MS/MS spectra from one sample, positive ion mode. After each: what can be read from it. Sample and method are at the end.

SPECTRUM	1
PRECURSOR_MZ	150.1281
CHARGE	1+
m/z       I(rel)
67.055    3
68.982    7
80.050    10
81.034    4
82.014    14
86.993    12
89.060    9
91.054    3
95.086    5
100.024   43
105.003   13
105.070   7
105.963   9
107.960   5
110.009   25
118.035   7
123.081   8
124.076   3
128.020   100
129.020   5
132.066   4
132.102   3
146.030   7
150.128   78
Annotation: Ion formula probably C10H16N+. Another ion of the same compound would help confirm this. Much of the strong signal is not assigned to this ion. Retention 1.1 min.

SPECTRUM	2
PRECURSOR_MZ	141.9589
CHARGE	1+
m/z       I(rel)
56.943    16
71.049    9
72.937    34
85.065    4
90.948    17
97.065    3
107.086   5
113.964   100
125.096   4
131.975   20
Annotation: Reads as inorganic or metal-containing ion. Estimated probability 0.80. Retention 1.1 min.

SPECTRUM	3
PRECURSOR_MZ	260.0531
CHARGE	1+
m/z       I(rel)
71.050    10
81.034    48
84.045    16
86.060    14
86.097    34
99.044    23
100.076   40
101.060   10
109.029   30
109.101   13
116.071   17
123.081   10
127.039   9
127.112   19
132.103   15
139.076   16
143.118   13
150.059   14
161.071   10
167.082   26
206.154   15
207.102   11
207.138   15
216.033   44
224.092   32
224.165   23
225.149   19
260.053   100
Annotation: Composition C11H11NNaO5+; not identified further. Another ion of the same compound would help confirm this. Retention 1.2 min.

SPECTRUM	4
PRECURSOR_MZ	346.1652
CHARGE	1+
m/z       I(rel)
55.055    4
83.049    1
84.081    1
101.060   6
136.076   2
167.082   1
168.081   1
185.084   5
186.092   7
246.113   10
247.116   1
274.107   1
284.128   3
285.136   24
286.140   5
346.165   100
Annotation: Ion formula probably C19H24NO5+. A better scan would help confirm this. Estimated probability 0.70. Retention 1.2 min.
Assigned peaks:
  346.165 = C19H24NO5+ precursor
  285.136 = C17H19NO3+•
  284.128 = C17H18NO3+ loss of C2H6O2
  274.107 = C15H16NO4+ loss of C4H8O
  246.113 = C14H16NO3+ loss of C5H8O2
  186.092 = C12H12NO+ loss of C7H12O4
  185.084 = C12H11NO+•
  168.081 = C12H10N+ loss of C7H14O5
  136.076 = C8H10NO+
  101.060 = C5H9O2+
  83.049 = C5H7O+
  55.055 = C4H7+

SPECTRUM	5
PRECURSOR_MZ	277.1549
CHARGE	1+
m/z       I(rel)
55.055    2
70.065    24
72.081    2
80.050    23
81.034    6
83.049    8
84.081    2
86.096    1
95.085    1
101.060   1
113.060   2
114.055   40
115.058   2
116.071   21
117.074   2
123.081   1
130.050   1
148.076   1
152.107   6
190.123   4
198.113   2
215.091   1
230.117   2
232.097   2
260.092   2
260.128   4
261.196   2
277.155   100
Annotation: Tentatively O=C(O)C1CCCN1C(=O)CCCC[n+]1ccccc1 (C15H21N2O3, [M]+). Likely class: Carboxylic acids and derivatives. Estimated probability 0.68. Retention 1.2 min.
Possible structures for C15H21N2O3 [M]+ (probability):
  O=C(O)C1CCCN1C(=O)CCCC[n+]1ccccc1 (68%)
  something else (32%)
Assigned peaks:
  277.155 = C15H21N2O3+ precursor
  260.128 = C15H18NO3+ loss of NH3
  232.097 = C13H14NO3+ loss of C2H7N
  230.117 = C14H16NO2+ loss of CH5NO
  198.113 = C10H16NO3+ loss of C5H5N
  190.123 = C12H16NO+ loss of C3H5NO2
  152.107 = C9H14NO+ loss of C6H7NO2
  116.071 = C5H10NO2+ loss of C10H11NO
  114.055 = C5H8NO2+ loss of C10H13NO
  84.081 = C5H10N+ loss of C10H11NO3
  83.049 = C5H7O+ loss of C10H14N2O2
  81.034 = C5H5O+ loss of C10H16N2O2
  80.050 = C5H6N+ loss of C10H15NO3
  72.081 = C4H10N+
  70.065 = C4H8N+
  55.055 = C4H7+

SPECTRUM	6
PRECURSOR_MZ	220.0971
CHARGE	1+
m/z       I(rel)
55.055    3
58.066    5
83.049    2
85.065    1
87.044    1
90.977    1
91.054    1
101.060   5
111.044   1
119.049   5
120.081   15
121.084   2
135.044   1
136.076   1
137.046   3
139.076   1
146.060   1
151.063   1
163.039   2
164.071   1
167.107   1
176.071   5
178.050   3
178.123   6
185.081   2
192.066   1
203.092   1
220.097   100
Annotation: Ion formula probably C12H14NO3+. Estimated probability 0.83. Retention 1.2 min.
Assigned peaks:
  220.097 = C12H14NO3+ precursor
  192.066 = C10H10NO3+ loss of C2H4
  178.050 = C9H8NO3+ loss of C3H6
  176.071 = C10H10NO2+ loss of C2H4O
  164.071 = C9H10NO2+ loss of C3H4O
  163.039 = C9H7O3+ loss of C3H7N
  146.060 = C9H8NO+ loss of C3H6O2
  139.076 = C8H11O2+ loss of C4H3NO
  136.076 = C8H10NO+ loss of C4H4O2
  135.044 = C8H7O2+ loss of C4H7NO
  120.081 = C8H10N+ loss of C4H4O3
  119.049 = C8H7O+ loss of C4H7NO2
  111.044 = C6H7O2+ loss of C6H7NO
  101.060 = C5H9O2+ loss of C7H5NO
  91.054 = C7H7+ loss of C5H7NO3
  87.044 = C4H7O2+ loss of C8H7NO
  85.065 = C5H9O+ loss of C7H5NO2
  83.049 = C5H7O+ loss of C7H7NO2
  58.066 = C3H8N+ loss of C9H6O3
  55.055 = C4H7+ loss of C8H7NO3

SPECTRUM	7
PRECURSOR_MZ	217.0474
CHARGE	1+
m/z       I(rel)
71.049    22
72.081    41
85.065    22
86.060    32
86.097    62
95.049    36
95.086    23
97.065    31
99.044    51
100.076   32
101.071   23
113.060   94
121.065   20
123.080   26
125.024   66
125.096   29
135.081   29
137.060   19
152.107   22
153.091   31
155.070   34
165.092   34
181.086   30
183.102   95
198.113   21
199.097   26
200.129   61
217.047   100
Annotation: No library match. No confident formula. Low-mass fragments fit 125.024 C6H5O3+, 121.065 C8H9O+, 113.060 C6H9O2+, 101.071 C4H9N2O+, 100.076 C5H10NO+, 99.044 C5H7O2+, 97.065 C6H9O+, 95.049 C6H7O+, 86.060 C4H8NO+, 72.081 C4H10N+, 71.049 C4H7O+. Retention 1.2 min.

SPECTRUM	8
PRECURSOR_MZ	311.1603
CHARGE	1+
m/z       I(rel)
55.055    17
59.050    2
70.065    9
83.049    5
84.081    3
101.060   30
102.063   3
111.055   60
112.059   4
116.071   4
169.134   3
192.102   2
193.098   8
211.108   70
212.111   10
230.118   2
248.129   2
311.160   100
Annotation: Composition C15H23N2O5+; not identified further. Likely class: Carboxylic acids and derivatives. A better scan would help confirm this. Estimated probability 0.94. Retention 1.2 min.
Assigned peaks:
  311.160 = C15H23N2O5+ precursor
  211.108 = C10H15N2O3+ loss of C5H8O2
  193.098 = C10H13N2O2+ loss of C5H10O3
  169.134 = C9H17N2O+ loss of C6H6O4
  116.071 = C5H10NO2+ loss of C10H13NO3
  111.055 = C5H7N2O+
  101.060 = C5H9O2+
  84.081 = C5H10N+
  83.049 = C5H7O+
  70.065 = C4H8N+
  55.055 = C4H7+

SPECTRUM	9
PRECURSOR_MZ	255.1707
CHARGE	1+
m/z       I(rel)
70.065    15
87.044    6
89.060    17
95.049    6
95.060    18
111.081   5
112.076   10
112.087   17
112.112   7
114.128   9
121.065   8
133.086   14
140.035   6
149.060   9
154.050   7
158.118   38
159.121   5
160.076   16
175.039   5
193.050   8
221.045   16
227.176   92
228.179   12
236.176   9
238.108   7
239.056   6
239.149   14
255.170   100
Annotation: Ion formula probably C13H23N2O3+. Estimated probability 0.87. Retention 1.2 min.
Assigned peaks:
  255.170 = C13H23N2O3+ precursor
  227.176 = C12H23N2O2+ loss of CO
  160.076 = C10H10NO+ loss of C3H13NO2
  158.118 = C8H16NO2+ loss of C5H7NO
  154.050 = C7H8NO3+ loss of C6H15N
  140.035 = C6H6NO3+ loss of C7H17N
  121.065 = C8H9O+ loss of C5H14N2O2
  114.128 = C7H16N+ loss of C6H7NO3
  112.112 = C7H14N+ loss of C6H9NO3
  112.076 = C6H10NO+ loss of C7H13NO2
  111.081 = C7H11O+ loss of C6H12N2O2
  95.060 = C5H7N2+ loss of C8H16O3
  95.049 = C6H7O+ loss of C7H16N2O2
  87.044 = C4H7O2+ loss of C9H16N2O
  70.065 = C4H8N+ loss of C9H15NO3

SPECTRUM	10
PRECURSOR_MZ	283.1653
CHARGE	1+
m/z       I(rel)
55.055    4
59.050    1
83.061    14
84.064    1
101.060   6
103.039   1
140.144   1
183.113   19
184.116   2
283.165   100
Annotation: Ion formula probably C14H23N2O4+. Estimated probability 0.62. Retention 1.2 min.
Possible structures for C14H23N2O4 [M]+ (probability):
  Cc1n(CCCCC(=O)O)cc[n+]1CCCCC(=O)O (in silico) (16%)
  something else (84%)
Assigned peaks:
  283.165 = C14H23N2O4+ precursor
  183.113 = C9H15N2O2+ loss of C5H8O2
  103.039 = C4H7O3+ loss of C10H16N2O
  101.060 = C5H9O2+ loss of C9H14N2O2
  83.061 = C4H7N2+
  55.055 = C4H7+

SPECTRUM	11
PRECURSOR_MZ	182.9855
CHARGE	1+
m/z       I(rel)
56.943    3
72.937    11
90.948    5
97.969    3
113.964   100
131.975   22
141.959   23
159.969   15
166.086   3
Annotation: Reads as inorganic or metal-containing ion. Estimated probability 0.80. Retention 1.2 min.

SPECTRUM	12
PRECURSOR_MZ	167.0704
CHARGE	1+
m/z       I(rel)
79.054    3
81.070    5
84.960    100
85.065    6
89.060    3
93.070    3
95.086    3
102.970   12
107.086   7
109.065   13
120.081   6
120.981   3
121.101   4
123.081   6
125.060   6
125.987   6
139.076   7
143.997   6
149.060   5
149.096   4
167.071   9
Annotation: C9H11O3+; most likely C9H10O3 as [M+H]+. No structure assigned. Much of the strong signal is not assigned to this ion. Retention 1.2 min.

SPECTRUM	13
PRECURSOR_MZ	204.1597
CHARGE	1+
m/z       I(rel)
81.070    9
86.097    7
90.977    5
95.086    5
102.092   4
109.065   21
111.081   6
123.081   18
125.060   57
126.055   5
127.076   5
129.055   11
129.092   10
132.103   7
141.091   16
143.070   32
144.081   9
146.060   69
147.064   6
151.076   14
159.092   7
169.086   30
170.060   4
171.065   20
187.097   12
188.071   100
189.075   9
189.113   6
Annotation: Ion formula probably C10H22NO3+. Another ion of the same compound would help confirm this. Much of the strong signal is not assigned to this ion. Retention 1.2 min.

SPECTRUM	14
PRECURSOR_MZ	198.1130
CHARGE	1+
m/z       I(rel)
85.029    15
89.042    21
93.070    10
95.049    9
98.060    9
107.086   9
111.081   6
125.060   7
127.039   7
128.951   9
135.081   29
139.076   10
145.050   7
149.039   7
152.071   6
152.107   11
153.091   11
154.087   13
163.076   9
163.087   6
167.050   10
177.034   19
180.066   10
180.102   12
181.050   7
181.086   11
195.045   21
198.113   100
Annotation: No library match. No confident formula. Losses from the precursor: NH3 to 181.086, H2O to 180.102, CH3NO to 153.091, CH2O2 to 152.107. Low-mass fragments fit 154.087 C8H12NO2+, 152.107 C9H14NO+, 152.071 C8H10NO2+, 139.076 C8H11O2+, 135.081 C9H11O+, 127.039 C6H7O3+, 125.060 C7H9O2+, 111.081 C7H11O+, 107.086 C8H11+, 98.060 C5H8NO+, 95.049 C6H7O+, 93.070 C7H9+, 85.029 C4H5O2+. Retention 1.3 min.

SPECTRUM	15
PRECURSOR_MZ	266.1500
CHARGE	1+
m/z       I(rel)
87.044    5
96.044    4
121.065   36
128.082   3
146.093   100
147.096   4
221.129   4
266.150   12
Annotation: Ion formula probably C13H20N3O3+. Estimated probability 0.71. Retention 1.3 min.
Assigned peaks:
  266.150 = C13H20N3O3+ precursor
  221.129 = C12H17N2O2+ loss of CH3NO
  146.093 = C5H12N3O2+ loss of C8H8O
  121.065 = C8H9O+ loss of C5H11N3O2
  87.044 = C4H7O2+ loss of C9H13N3O

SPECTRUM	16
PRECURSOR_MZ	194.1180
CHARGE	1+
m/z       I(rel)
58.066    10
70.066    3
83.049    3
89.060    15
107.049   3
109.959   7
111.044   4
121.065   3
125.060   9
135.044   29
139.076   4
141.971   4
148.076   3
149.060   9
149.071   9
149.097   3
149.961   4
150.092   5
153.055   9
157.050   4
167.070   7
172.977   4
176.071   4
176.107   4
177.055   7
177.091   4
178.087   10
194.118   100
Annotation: C11H16NO2+; most likely C11H15NO2 as [M+H]+. No structure assigned. Estimated probability 0.84. Retention 1.3 min.
Possible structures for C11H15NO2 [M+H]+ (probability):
  1,3-Benzodioxolylbutanamine, CCC(N)Cc1ccc2c(c1)OCO2 (10%)
  CC(N)C(C)c1ccc2cc1OCO2 (4%)
  something else (86%)
Assigned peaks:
  194.118 = C11H16NO2+ precursor
  178.087 = C10H12NO2+ loss of CH4
  177.091 = C11H13O2+ loss of NH3
  176.107 = C11H14NO+ loss of H2O
  150.092 = C9H12NO+ loss of C2H4O
  149.097 = C10H13O+ loss of CH3NO
  149.060 = C9H9O2+ loss of C2H7N
  148.076 = C9H10NO+ loss of C2H6O
  139.076 = C8H11O2+ loss of C3H5N
  135.044 = C8H7O2+ loss of C3H9N
  125.060 = C7H9O2+ loss of C4H7N
  121.065 = C8H9O+ loss of C3H7NO
  111.044 = C6H7O2+ loss of C5H9N
  107.049 = C7H7O+ loss of C4H9NO
  83.049 = C5H7O+ loss of C6H9NO
  70.066 = C4H8N+ loss of C7H8O2
  58.066 = C3H8N+ loss of C8H8O2

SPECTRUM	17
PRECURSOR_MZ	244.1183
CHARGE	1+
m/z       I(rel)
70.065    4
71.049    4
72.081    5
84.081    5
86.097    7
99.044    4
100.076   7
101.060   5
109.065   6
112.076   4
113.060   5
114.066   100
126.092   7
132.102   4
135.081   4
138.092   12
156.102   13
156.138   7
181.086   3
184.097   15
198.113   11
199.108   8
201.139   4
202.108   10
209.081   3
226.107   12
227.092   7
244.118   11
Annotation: C11H18NO5+; most likely C11H17NO5 as [M+H]+. No structure assigned. Retention 1.3 min.

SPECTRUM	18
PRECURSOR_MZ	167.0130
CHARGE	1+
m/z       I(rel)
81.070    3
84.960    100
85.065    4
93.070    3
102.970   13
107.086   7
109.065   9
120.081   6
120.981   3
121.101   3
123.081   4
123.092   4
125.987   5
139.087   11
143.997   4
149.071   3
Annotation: Likely calcium adduct ion: CaC5H7N2O2+. Estimated probability 0.54. Retention 1.3 min.

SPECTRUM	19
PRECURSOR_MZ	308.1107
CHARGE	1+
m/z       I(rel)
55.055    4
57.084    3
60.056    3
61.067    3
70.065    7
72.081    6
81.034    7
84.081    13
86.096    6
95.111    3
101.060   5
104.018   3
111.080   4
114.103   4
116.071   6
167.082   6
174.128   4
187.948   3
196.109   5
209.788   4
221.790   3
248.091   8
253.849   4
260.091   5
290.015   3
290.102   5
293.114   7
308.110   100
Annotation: Ion formula probably C13H19NNaO6+. Estimated probability 0.52. Retention 1.3 min.
Possible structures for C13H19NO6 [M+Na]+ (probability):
  CCOC(=O)C1C(=O)C(=O)N(C(C)C)C1C(=O)OCC (11%)
  something else (89%)
Assigned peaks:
  308.110 = C13H19NNaO6+ precursor
  260.091 = C12H15NNaO4+ loss of CH4O2
  248.091 = C13H14NO4+ loss of H5NaO2
  196.109 = C12H15NNa+ loss of CH4O6
  116.071 = C5H10NO2+ loss of C8H9NaO4
  111.080 = C7H11O+ loss of C6H8NNaO5
  101.060 = C5H9O2+
  86.096 = C5H12N+
  84.081 = C5H10N+
  81.034 = C5H5O+
  72.081 = C4H10N+
  70.065 = C4H8N+
  55.055 = C4H7+

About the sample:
Sample origin: Homo sapiens
Mass spectrometer: Q Exactive
Study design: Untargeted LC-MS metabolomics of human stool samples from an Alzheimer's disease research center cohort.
Material: stool
Dataset: U19 Stanford ADRC Samples
Repository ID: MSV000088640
